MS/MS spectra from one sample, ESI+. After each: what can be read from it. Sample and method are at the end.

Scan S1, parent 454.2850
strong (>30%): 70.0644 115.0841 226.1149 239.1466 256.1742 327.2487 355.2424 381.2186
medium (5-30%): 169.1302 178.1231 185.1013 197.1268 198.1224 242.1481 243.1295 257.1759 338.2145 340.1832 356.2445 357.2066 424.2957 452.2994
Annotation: Fragments with one fitting formula: 70.0644 C4H8N+. No formula scored well. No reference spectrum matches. RT 242 s.

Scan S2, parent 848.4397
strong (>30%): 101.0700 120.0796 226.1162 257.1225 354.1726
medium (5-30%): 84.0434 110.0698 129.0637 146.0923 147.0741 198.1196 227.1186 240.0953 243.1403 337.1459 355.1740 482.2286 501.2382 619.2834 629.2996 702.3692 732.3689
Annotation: Fragments with one fitting formula: 101.0700 C4H9N2O+. No formula scored well. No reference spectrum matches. RT 243 s.

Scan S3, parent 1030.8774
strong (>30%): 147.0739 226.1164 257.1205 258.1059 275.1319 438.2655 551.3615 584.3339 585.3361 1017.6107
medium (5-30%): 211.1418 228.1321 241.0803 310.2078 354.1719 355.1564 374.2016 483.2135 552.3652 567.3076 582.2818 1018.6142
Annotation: No formula scored well. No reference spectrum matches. RT 244 s.

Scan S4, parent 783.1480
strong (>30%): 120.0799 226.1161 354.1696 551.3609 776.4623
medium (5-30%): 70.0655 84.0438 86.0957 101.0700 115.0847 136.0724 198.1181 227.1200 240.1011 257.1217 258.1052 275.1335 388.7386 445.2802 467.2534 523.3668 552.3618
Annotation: Fragments with one fitting formula: 120.0799 C8H10N+, 101.0700 C4H9N2O+, 86.0957 C5H12N+, 84.0438 C4H6NO+, 70.0655 C4H8N+. No formula scored well. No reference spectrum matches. RT 245 s.

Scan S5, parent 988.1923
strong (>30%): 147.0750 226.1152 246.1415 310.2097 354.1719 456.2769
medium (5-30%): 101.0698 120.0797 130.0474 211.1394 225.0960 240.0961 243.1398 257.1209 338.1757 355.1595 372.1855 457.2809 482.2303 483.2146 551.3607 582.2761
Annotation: Fragments with one fitting formula: 147.0750 C5H11N2O3+, 101.0698 C4H9N2O+. No formula scored well. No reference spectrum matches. RT 248 s.

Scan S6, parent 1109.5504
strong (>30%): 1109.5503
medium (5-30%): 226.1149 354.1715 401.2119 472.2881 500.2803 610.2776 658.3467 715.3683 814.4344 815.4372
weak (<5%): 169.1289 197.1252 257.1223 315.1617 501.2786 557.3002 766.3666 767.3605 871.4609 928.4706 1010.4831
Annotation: [M+H]+ of C52H85NO24; a weak lead is CC(=O)OC1C(C)CNC2C(C)C3C(CC4C5CCC6CC(OC7OC(CO)C(OC8OC(CO)C(O)C(OC9OCC(O)C(O)C9O)C8OC8OC(CO)C(O)C(O)C8O)C(O)C7O)CCC6(C)C5CCC43C)OC21O or something close to it. The selected precursor is its M+1 isotope peak. RT 250 s.

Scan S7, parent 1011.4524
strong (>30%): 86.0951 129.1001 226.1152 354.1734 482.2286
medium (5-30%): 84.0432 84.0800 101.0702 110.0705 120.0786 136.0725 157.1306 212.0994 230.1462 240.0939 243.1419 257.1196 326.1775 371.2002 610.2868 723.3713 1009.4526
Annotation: Fragments with one fitting formula: 110.0705 C5H8N3+, 101.0702 C4H9N2O+, 86.0951 C5H12N+, 84.0800 C5H10N+. No formula scored well. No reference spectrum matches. RT 251 s.

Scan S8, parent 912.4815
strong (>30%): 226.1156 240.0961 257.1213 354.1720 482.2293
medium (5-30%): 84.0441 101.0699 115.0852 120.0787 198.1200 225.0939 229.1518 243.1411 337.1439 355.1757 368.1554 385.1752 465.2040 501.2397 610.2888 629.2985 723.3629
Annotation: Fragments with one fitting formula: 115.0852 C5H11N2O+, 101.0699 C4H9N2O+, 84.0441 C4H6NO+. No formula scored well. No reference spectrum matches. RT 252 s.

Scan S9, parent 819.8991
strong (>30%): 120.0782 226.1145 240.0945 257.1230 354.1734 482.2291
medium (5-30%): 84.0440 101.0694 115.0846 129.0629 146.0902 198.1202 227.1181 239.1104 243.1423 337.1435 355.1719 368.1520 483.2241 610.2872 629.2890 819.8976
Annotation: Fragments with one fitting formula: 84.0440 C4H6NO+. No formula scored well. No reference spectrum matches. RT 255 s.

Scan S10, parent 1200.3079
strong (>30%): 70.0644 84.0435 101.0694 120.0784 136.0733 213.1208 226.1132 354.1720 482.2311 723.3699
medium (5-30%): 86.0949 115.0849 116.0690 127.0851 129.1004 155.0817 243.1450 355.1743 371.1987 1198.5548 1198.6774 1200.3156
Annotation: Fragments with one fitting formula: 84.0435 C4H6NO+, 70.0644 C4H8N+. No formula scored well. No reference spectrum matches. RT 255 s.

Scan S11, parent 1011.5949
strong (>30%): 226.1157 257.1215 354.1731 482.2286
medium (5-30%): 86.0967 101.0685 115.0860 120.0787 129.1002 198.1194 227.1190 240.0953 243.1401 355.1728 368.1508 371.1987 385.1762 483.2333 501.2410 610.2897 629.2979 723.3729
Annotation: Fragments with one fitting formula: 115.0860 C5H11N2O+, 86.0967 C5H12N+. No formula scored well. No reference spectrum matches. RT 256 s.

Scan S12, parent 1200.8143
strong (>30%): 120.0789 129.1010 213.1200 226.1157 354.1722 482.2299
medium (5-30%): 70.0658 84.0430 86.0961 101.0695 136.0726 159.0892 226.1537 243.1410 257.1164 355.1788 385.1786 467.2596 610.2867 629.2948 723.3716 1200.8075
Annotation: Fragments with one fitting formula: 86.0961 C5H12N+, 70.0658 C4H8N+. No formula scored well. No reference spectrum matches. RT 260 s.

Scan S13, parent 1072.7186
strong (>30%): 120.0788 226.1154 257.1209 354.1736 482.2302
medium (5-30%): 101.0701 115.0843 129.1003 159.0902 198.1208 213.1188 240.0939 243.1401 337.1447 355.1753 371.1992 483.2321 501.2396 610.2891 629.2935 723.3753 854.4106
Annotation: Fragments with one fitting formula: 101.0701 C4H9N2O+. No formula scored well. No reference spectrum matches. RT 261 s.

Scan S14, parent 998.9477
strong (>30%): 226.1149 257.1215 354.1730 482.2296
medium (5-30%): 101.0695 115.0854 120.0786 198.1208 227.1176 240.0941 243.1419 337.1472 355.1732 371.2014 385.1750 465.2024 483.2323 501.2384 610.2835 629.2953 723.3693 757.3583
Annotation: Fragments with one fitting formula: 115.0854 C5H11N2O+. No formula scored well. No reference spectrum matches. RT 261 s.

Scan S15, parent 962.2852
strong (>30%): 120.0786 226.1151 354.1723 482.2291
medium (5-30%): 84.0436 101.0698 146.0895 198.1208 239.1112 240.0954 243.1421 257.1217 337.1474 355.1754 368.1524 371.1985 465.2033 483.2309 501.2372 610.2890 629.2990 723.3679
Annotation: Fragments with one fitting formula: 101.0698 C4H9N2O+, 84.0436 C4H6NO+. No formula scored well. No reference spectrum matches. RT 261 s.

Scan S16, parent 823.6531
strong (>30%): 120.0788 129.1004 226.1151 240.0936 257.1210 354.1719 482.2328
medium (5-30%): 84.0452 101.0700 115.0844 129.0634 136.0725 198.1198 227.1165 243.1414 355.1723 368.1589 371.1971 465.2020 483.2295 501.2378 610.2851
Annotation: Fragments with one fitting formula: 101.0700 C4H9N2O+, 84.0452 C4H6NO+. No formula scored well. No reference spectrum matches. RT 262 s.

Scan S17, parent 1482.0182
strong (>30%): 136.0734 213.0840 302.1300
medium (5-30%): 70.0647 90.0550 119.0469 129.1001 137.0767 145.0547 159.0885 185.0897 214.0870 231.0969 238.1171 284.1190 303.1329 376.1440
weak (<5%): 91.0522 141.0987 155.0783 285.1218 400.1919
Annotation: Fragments with one fitting formula: 90.0550 C3H8NO2+, 70.0647 C4H8N+. No formula scored well. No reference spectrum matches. RT 266 s.

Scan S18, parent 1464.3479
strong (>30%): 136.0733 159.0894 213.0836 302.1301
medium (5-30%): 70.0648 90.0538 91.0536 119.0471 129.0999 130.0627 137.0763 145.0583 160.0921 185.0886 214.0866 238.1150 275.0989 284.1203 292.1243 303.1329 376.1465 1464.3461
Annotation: Fragments with one fitting formula: 91.0536 C7H7+, 90.0538 C3H8NO2+, 70.0648 C4H8N+. No formula scored well. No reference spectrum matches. RT 268 s.

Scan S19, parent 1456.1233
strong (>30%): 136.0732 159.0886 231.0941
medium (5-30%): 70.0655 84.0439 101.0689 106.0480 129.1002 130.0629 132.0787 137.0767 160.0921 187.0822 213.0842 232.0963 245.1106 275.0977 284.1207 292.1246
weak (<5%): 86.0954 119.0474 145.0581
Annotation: Fragments with one fitting formula: 84.0439 C4H6NO+, 70.0655 C4H8N+. No formula scored well. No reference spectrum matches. RT 269 s.

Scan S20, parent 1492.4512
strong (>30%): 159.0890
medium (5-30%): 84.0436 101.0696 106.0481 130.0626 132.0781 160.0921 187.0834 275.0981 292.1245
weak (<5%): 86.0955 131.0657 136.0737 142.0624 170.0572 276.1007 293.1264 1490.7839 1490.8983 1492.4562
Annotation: Fragments with one fitting formula: 101.0696 C4H9N2O+, 84.0436 C4H6NO+. No formula scored well. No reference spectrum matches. RT 269 s.

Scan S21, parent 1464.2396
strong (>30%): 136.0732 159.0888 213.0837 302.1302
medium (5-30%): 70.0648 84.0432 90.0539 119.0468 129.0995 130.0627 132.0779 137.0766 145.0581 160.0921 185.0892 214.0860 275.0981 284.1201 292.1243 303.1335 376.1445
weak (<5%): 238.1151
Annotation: Fragments with one fitting formula: 90.0539 C3H8NO2+, 70.0648 C4H8N+. No formula scored well. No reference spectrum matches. RT 269 s.

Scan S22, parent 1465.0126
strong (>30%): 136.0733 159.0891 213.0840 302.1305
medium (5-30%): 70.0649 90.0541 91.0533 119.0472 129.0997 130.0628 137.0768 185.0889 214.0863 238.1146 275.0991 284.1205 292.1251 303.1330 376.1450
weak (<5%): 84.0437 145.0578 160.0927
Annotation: Fragments with one fitting formula: 91.0533 C7H7+, 90.0541 C3H8NO2+, 70.0649 C4H8N+. No formula scored well. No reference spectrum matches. RT 270 s.

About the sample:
Source given for the study: food metagenome
Instrument: maXis
Method: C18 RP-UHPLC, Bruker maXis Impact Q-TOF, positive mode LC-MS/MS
Material: food and beverage
Extract: ethanol
Title: Global Foodomics dataset 3500
